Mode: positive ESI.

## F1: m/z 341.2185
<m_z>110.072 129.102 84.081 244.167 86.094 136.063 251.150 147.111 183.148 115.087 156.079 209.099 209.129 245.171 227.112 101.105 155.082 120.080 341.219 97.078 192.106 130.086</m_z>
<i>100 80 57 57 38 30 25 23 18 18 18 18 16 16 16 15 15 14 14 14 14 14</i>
<ann>"C5H8N3+" "C6H13N2O+" "C5H10N+" "" "" "C7H8N2O+•" "C12H19N4O2+ (loss of C4H10O2)" "" "C10H19N2O+ (loss of C6H10N2O3)" "C5H11N2O+" "" "" "C11H17N2O2+ (loss of C5H12N2O2)" "" "" "" "C7H11N2O2+ (loss of C9H18N2O2)" "C8H10N+" "C16H29N4O4+ precursor" "" "" "C6H12NO2+"</ann>
What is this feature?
Tentative composition C16H29N4O4+. tR 1.0 min.
Candidates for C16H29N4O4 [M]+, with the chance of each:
1,3-bis(5-amino-5-carboxypentyl)-4-methyl-1H-imidazol-3-ium, Cc1c[n+](CCCCC(N)C(=O)O)cn1CCCCC(N)C(=O)O: 0.14
not listed: 0.86

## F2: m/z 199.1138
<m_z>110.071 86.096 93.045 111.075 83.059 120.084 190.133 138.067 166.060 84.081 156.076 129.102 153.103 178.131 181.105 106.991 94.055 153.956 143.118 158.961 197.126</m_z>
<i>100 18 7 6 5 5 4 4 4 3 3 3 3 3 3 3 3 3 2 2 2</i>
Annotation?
Not annotated. tR 1.0 min.

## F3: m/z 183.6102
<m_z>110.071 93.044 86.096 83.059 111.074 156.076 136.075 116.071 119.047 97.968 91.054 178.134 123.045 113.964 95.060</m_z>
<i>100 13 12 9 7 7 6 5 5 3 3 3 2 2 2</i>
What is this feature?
Unknown. tR 1.0 min.

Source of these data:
Mass spectrometer: maXis
Strain: Clostridium sp. 7_2_43FAA
Time: 72 h anaerobic incubation
Method: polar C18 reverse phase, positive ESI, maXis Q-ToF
Extract: methanol
Run type: medium control
Medium: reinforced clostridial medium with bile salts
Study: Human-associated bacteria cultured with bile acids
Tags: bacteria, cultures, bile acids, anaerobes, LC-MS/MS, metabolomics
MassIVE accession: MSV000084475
